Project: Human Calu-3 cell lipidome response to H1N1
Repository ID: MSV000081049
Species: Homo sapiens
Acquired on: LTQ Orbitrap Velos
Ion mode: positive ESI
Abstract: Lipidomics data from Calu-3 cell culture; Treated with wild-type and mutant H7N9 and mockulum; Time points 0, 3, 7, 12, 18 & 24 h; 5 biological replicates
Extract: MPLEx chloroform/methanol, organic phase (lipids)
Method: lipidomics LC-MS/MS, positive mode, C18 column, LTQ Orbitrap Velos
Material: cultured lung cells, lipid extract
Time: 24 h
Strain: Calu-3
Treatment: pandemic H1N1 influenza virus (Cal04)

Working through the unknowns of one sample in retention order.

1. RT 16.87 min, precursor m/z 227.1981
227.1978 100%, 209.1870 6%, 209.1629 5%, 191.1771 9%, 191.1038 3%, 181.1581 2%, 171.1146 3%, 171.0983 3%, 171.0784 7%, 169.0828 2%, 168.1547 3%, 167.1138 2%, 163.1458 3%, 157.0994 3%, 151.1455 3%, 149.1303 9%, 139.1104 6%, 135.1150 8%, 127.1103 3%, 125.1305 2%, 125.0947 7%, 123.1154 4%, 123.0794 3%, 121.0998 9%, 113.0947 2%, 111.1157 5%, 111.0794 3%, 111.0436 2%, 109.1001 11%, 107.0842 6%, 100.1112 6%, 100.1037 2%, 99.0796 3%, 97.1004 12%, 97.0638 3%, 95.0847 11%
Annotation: Tentative composition C14H27O2+. The call may need more than this one scan. (p = 0.78).
Peaks:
  227.1978 C14H27O2+ precursor
  209.1870 C14H25O+ (H2O lost)
  191.1771 C14H23+ (2 H2O lost)
  163.1458 C12H19+ (C2H8O2 lost)
  151.1455 C11H19+ (C3H8O2 lost)
  149.1303 C11H17+ (C3H10O2 lost)
  139.1104 C9H15O+ (C5H12O lost)
  127.1103 C8H15O+ (C6H12O lost)
  125.1305 C9H17+ (C5H10O2 lost)
  125.0947 C8H13O+ (C6H14O lost)
  123.1154 C9H15+ (C5H12O2 lost)
  123.0794 C8H11O+ (C6H16O lost)
  121.0998 C9H13+ (C5H14O2 lost)
  113.0947 C7H13O+ (C7H14O lost)
  111.1157 C8H15+ (C6H12O2 lost)
  111.0794 C7H11O+ (C7H16O lost)
  109.1001 C8H13+ (C6H14O2 lost)
  107.0842 C8H11+ (C6H16O2 lost)
  99.0796 C6H11O+ (C8H16O lost)
  97.1004 C7H13+ (C7H14O2 lost)
  97.0638 C6H9O+ (C8H18O lost)
  95.0847 C7H11+ (C7H16O2 lost)

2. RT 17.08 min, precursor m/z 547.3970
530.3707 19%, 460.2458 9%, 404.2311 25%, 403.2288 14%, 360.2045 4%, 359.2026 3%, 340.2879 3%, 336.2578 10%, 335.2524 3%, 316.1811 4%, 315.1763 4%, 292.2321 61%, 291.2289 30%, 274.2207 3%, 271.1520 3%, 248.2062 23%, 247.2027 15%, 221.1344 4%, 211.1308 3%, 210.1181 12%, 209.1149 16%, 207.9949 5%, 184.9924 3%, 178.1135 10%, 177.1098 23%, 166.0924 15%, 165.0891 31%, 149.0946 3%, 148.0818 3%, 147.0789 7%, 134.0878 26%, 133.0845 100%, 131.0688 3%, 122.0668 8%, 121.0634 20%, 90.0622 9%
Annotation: Precursor loses NH3 to 530.3707. By mass alone: 165.0891 C10H13O2+, 133.0845 C6H13O3+, 121.0634 C8H9O+.

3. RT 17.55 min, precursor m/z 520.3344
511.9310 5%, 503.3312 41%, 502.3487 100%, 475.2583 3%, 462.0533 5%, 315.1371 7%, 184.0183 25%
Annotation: The ion is C26H51NO7P+. A better scan would help confirm this. Much of the strong signal is not assigned to this ion.

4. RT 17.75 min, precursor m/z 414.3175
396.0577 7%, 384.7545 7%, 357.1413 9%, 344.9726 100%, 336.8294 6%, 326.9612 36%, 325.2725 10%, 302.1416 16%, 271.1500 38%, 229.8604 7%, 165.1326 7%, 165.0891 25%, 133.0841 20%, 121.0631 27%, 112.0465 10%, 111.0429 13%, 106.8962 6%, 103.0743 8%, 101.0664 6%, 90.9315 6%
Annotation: By mass alone: 133.0841 C6H13O3+, 121.0631 C8H9O+, 111.0429 C6H7O2+, 103.0743 C5H11O2+.

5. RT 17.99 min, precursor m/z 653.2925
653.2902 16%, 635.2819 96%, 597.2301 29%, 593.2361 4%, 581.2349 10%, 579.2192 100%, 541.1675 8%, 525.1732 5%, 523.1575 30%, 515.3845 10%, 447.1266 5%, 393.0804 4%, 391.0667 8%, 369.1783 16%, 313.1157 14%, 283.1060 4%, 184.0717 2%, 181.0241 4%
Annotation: Tentative formulas, best first: C40H42N2NaO5+ (95% of fragment height). Precursor loses H2O to 635.2819, C4H8 to 597.2301.

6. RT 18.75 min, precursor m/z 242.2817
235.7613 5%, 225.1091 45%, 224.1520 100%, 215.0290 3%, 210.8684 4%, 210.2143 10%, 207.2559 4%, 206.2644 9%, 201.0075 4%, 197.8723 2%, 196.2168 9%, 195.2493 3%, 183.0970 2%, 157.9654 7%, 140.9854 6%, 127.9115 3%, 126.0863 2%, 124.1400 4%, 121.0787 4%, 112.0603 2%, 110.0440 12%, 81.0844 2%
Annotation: Tentative composition C16H36N+. Much of the strong signal is not assigned to this ion.

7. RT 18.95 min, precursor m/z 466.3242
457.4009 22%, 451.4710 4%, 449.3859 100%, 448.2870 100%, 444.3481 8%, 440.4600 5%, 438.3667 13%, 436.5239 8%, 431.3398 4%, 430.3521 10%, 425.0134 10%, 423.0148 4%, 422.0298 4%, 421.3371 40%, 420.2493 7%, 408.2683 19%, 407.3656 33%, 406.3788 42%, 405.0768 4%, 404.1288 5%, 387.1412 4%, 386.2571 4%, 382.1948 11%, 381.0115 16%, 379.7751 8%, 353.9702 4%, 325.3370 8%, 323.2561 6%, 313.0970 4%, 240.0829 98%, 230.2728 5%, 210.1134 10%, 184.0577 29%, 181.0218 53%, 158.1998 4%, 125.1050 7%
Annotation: The ion is C23H49NO6P+. A better scan would help confirm this.

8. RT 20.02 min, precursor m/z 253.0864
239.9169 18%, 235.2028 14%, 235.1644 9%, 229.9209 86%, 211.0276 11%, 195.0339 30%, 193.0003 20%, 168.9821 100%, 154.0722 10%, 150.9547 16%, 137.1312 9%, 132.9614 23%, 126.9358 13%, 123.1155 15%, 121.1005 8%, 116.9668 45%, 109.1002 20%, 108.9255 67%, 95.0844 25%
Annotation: By mass alone: 123.1155 C9H15+, 109.1002 C8H13+, 95.0844 C7H11+.

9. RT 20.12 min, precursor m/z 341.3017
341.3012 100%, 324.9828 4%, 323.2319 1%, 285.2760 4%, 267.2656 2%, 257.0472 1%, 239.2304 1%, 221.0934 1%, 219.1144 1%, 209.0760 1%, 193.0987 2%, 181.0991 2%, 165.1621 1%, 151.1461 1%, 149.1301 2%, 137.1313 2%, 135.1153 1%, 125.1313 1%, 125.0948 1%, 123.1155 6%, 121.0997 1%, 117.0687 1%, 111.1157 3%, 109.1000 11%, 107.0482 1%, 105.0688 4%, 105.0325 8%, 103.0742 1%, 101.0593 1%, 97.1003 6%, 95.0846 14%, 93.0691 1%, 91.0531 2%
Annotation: Likely the lipid MG 18:0 (C21H42O4, [M+H-H2O]+). (p = 0.79).
Peaks:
  341.3012 C21H41O3+ precursor
  285.2760 C18H37O2+ (C3H4O lost)
  267.2656 C18H35O+ (C3H6O2 lost)
  151.1461 C11H19+ (C10H22O3 lost)
  149.1301 C11H17+ (C10H24O3 lost)
  137.1313 C10H17+
  135.1153 C10H15+
  125.1313 C9H17+
  123.1155 C9H15+
  121.0997 C9H13+
  117.0687 C9H9+
  111.1157 C8H15+
  109.1000 C8H13+
  105.0688 C8H9+
  103.0742 C5H11O2+
  101.0593 C5H9O2+
  97.1003 C7H13+
  95.0846 C7H11+
  93.0691 C7H9+
  91.0531 C7H7+

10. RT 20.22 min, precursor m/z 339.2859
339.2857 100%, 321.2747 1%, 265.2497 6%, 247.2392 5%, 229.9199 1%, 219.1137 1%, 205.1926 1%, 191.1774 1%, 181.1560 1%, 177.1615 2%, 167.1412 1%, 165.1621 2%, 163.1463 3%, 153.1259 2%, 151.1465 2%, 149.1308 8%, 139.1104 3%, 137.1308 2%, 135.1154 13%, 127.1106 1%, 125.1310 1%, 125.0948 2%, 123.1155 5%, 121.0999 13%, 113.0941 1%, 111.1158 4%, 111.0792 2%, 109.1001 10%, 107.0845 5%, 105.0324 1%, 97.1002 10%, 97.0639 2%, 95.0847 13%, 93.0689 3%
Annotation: Tentatively the lipid MG 18:1 (C21H40O4, [M+H-H2O]+). (p = 0.63).
Peaks:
  339.2857 C21H39O3+ precursor
  321.2747 C21H37O2+ (H2O lost)
  265.2497 C18H33O+ (C3H6O2 lost)
  247.2392 C18H31+ (C3H8O3 lost)
  205.1926 C15H25+ (C6H14O3 lost)
  191.1774 C14H23+ (C7H16O3 lost)
  181.1560 C12H21O+ (C9H18O2 lost)
  177.1615 C13H21+ (C8H18O3 lost)
  167.1412 C11H19O+ (C10H20O2 lost)
  165.1621 C12H21+ (C9H18O3 lost)
  163.1463 C12H19+ (C9H20O3 lost)
  153.1259 C10H17O+ (C11H22O2 lost)
  151.1465 C11H19+ (C10H20O3 lost)
  149.1308 C11H17+ (C10H22O3 lost)
  139.1104 C9H15O+
  137.1308 C10H17+
  135.1154 C10H15+
  127.1106 C8H15O+
  125.1310 C9H17+
  125.0948 C8H13O+
  123.1155 C9H15+
  121.0999 C9H13+
  113.0941 C7H13O+
  111.1158 C8H15+
  111.0792 C7H11O+
  109.1001 C8H13+
  107.0845 C8H11+
  105.0324 C7H5O+
  97.1002 C7H13+
  97.0639 C6H9O+
  95.0847 C7H11+
  93.0689 C7H9+

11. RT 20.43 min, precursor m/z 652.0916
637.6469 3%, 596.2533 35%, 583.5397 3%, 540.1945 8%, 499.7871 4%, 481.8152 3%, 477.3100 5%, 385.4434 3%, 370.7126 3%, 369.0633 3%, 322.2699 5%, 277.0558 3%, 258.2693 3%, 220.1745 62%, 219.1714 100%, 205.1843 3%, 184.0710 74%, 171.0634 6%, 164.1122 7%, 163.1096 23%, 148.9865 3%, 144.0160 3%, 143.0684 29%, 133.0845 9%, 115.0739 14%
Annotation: By mass alone: 171.0634 C8H11O4+, 163.1096 C11H15O+, 143.0684 C7H11O3+, 133.0845 C6H13O3+, 115.0739 C6H11O2+.

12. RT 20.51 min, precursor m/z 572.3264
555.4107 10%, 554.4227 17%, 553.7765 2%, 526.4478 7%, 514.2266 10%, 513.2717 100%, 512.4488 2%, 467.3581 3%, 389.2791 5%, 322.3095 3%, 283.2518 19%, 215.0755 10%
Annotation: The ion is C27H52NNaO8P+. A better scan would help confirm this. Much of the strong signal is not assigned to this ion.

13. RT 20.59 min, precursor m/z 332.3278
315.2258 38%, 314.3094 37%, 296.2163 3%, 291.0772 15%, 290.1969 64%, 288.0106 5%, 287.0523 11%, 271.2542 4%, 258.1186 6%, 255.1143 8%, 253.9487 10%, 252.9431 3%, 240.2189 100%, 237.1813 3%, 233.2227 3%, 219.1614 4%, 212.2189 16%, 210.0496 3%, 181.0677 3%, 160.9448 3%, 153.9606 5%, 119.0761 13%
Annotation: The ion is C23H42N+. A better scan would help confirm this.

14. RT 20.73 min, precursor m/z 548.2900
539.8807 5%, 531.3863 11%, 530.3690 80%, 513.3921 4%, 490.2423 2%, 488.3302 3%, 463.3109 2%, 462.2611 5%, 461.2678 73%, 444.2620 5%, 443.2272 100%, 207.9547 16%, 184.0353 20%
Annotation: The ion is C24H48NNaO9P+. A better scan would help confirm this.

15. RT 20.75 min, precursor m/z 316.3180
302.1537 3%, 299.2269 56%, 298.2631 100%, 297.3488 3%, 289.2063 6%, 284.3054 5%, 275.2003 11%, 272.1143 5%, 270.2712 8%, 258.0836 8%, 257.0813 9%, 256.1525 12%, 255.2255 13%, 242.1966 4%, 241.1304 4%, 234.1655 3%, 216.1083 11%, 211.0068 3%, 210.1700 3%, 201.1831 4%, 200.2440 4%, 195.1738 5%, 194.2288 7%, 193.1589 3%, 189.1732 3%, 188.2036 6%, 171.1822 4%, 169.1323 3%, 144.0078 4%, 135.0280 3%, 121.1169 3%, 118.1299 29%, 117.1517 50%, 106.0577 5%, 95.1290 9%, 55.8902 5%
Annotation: Tentative composition C19H42NO2+. Much of the strong signal is not assigned to this ion.
